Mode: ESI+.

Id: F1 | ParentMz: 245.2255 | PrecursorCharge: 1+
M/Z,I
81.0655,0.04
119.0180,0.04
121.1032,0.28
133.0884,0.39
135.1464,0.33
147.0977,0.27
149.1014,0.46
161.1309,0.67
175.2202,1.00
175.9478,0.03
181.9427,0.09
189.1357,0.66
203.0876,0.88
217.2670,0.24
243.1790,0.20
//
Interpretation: The ion is C18H29+. This scan alone may not settle the call. Some main peaks are unassigned, so the spectrum may be mixed. Retention 13.5 min.

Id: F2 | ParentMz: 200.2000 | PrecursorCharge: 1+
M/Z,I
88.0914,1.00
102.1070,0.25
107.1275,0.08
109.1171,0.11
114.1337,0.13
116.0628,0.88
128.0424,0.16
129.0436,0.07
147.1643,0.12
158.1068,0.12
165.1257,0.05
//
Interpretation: Tentative composition C12H26NO+. Some main peaks are unassigned, so the spectrum may be mixed. Retention 12.6 min.

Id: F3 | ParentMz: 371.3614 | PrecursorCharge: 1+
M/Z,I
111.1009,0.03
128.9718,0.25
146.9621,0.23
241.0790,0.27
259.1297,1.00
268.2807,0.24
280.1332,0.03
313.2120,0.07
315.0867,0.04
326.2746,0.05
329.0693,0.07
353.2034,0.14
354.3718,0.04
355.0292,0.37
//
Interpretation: Tentative composition C22H47N2O2+. This scan alone may not settle the call. Some main peaks are unassigned, so the spectrum may be mixed. Retention 12.6 min.

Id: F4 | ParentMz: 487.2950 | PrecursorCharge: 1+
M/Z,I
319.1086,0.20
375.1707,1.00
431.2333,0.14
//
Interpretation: Tentatively CC(C)(C)c1cc2c(c(C(C)(C)C)c1)OP(=O)(O)Oc1c(cc(C(C)(C)C)cc1C(C)(C)C)C2 (C29H43O4P, [M+H]+). Likely class: Organic phosphoric acids and derivatives. Retention 13.3 min.
Candidates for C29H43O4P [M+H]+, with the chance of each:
  CC(C)(C)c1cc2c(c(C(C)(C)C)c1)OP(=O)(O)Oc1c(cc(C(C)(C)C)cc1C(C)(C)C)C2 0.54
  CC(C)(C)c1ccc2c(C(C)(C)C)c1Cc1c(C(C)(C)C)ccc(c1C(C)(C)C)OP(=O)(O)O2 0.04
  COP1(=O)Oc2c(cc(C(C)(C)C)cc2C(C)(C)C)-c2cc(C(C)(C)C)cc(C(C)(C)C)c2O1 0.04
  CC(C)(C)c1cc2c(c(C(C)(C)C)c1)Cc1c(cc(C(C)(C)C)cc1C(C)(C)C)OP(=O)(O)O2 0.04
  other 0.34
Annotated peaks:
  m/z 431.2333 C25H36O4P+ loss of C4H8
  m/z 375.1707 C21H28O4P+
  m/z 319.1086 C17H20O4P+

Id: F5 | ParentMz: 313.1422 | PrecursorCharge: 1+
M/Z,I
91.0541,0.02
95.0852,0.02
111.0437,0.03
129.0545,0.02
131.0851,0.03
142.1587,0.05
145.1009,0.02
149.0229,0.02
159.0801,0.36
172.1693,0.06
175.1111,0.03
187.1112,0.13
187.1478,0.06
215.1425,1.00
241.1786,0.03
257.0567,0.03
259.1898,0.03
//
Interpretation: Tentative composition C19H21O4+. Retention 12.8 min.
Annotated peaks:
  m/z 215.1425 C15H19O+ loss of C4H2O3
  m/z 187.1112 C13H15O+
  m/z 159.0801 C11H11O+

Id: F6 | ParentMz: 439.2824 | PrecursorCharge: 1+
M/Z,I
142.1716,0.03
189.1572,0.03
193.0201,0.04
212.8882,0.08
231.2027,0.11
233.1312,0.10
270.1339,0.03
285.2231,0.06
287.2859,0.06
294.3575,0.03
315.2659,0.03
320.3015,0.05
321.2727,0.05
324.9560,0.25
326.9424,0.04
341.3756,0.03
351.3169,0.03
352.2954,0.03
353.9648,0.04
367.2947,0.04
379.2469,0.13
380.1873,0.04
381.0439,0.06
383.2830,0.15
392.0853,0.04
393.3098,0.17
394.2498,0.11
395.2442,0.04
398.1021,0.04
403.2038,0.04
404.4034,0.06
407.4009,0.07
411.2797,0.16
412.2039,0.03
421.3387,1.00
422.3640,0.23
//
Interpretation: Tentative composition C28H39O4+. This scan alone may not settle the call. Some main peaks are unassigned, so the spectrum may be mixed. Retention 12.5 min.

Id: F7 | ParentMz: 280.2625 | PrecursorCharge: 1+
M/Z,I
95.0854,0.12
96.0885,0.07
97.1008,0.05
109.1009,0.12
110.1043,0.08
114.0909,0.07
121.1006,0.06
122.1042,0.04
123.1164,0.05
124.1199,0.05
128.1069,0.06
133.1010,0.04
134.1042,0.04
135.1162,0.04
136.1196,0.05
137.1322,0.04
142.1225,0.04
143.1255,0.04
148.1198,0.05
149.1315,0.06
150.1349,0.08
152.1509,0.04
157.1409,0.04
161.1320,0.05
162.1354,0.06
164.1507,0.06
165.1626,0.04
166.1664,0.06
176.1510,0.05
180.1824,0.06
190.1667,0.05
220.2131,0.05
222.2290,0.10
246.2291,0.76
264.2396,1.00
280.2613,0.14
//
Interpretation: The ion is C18H34NO+. This scan alone may not settle the call. Some main peaks are unassigned, so the spectrum may be mixed. Retention 12.7 min.

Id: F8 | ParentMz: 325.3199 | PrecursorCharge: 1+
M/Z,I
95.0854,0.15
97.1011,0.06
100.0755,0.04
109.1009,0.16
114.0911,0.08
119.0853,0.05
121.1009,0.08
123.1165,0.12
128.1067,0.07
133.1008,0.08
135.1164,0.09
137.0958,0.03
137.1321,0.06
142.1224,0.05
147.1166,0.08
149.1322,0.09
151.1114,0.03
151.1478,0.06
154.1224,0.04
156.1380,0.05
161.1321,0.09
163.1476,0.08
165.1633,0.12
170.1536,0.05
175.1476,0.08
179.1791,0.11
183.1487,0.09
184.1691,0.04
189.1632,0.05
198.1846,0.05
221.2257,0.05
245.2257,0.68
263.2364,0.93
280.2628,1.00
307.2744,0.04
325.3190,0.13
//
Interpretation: Precursor loses C2H7N to 280.2628. Fragments with one fitting formula: 165.1633 C12H21+, 151.1478 C11H19+, 142.1224 C8H16NO+, 137.1321 C10H17+, 128.1067 C7H14NO+, 123.1165 C9H15+, 121.1009 C9H13+, 114.0911 C6H12NO+, 109.1009 C8H13+, 97.1011 C7H13+, 95.0854 C7H11+. Formula candidates: C20H41N2O+ (score 0.22, explains 78%). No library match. Retention 12.7 min.

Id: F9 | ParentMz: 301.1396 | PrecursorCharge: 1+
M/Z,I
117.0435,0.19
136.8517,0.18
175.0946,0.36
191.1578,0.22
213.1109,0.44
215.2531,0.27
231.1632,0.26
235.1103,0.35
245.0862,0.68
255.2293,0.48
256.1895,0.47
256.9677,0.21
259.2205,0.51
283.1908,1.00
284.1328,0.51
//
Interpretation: Tentative composition C16H22NaO4+. This scan alone may not settle the call. Retention 13.2 min.

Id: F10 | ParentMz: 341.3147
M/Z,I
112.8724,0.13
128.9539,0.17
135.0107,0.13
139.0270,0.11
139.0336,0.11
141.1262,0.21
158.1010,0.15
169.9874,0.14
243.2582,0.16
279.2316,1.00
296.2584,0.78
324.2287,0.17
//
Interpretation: Tentative composition C20H41N2O2+. This scan alone may not settle the call. Retention 12.8 min.

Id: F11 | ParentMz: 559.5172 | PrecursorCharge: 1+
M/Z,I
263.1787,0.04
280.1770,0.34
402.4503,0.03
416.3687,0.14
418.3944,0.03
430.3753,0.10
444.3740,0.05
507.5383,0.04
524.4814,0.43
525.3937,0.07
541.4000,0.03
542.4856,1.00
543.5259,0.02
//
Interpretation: Tentative composition C36H67N2O2+. Retention 12.6 min.

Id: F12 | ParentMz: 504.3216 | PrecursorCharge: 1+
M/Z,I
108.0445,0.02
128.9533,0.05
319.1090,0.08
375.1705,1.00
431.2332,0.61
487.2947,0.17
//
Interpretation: Tentative composition C29H47NO4P+. Retention 13.3 min.
Candidates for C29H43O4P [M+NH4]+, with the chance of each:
  CC(C)(C)c1cc2c(c(C(C)(C)C)c1)OP(=O)(O)Oc1c(cc(C(C)(C)C)cc1C(C)(C)C)C2 0.47
  other 0.53
Annotated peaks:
  m/z 487.2947 C29H44O4P+ loss of NH3
  m/z 431.2332 C25H36O4P+ loss of C4H11N
  m/z 375.1705 C21H28O4P+
  m/z 319.1090 C17H20O4P+

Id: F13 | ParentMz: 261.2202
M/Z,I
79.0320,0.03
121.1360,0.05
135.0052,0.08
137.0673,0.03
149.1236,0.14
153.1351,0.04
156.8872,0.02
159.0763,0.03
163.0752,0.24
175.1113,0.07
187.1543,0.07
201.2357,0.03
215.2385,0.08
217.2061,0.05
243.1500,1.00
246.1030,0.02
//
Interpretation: The ion is C18H29O+. This scan alone may not settle the call. Some main peaks are unassigned, so the spectrum may be mixed. Retention 12.9 min.

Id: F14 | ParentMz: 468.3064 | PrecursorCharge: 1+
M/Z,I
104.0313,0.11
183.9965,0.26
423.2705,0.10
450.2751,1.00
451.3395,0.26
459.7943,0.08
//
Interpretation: Tentative composition C22H47NO7P+. This scan alone may not settle the call. Retention 13.0 min.

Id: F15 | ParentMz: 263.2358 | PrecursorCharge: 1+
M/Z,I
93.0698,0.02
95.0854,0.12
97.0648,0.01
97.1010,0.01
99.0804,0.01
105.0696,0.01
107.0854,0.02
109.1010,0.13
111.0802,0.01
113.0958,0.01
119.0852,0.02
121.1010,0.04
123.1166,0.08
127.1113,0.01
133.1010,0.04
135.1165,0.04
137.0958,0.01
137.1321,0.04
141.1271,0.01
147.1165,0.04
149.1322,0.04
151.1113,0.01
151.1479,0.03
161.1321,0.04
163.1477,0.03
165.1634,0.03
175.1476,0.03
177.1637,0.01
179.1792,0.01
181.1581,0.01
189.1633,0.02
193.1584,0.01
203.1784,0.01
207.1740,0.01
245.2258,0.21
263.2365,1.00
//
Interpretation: The ion is C18H31O+. Likely class: Fatty Acyls. Retention 13.2 min.
Annotated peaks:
  m/z 263.2365 precursor
  m/z 245.2258 C18H29+ loss of H2O
  m/z 189.1633 C14H21+ loss of C4H10O
  m/z 179.1792 C13H23+ loss of C5H8O
  m/z 177.1637 C13H21+ loss of C5H10O
  m/z 175.1476 C13H19+ loss of C5H12O
  m/z 165.1634 C12H21+ loss of C6H10O
  m/z 163.1477 C12H19+
  m/z 161.1321 C12H17+
  m/z 151.1479 C11H19+
  m/z 149.1322 C11H17+
  m/z 147.1165 C11H15+
  m/z 141.1271 C9H17O+
  m/z 137.1321 C10H17+
  m/z 137.0958 C9H13O+
  m/z 135.1165 C10H15+
  m/z 133.1010 C10H13+
  m/z 127.1113 C8H15O+
  m/z 123.1166 C9H15+
  m/z 121.1010 C9H13+
  m/z 119.0852 C9H11+
  m/z 113.0958 C7H13O+
  m/z 111.0802 C7H11O+
  m/z 109.1010 C8H13+
  m/z 107.0854 C8H11+
  m/z 105.0696 C8H9+
  m/z 99.0804 C6H11O+
  m/z 97.1010 C7H13+
  m/z 95.0854 C7H11+
  m/z 93.0698 C7H9+

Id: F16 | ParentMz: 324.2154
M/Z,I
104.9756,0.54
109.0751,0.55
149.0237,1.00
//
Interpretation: Tentative composition C18H30NO4+. Retention 13.1 min.

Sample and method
Sample origin: Mus musculus
Acquired on: LTQ Orbitrap Velos
Sample: treatment: wild-type West Nile virus; extract: MPLEx chloroform/methanol, lipid phase; method: LC-MS/MS lipidomics, positive mode, C18 150 mm; material: brain cortex; time: 4 days; strain: C57BL/6J
Dataset: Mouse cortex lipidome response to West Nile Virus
Keywords: omics, lipidomics, WNV
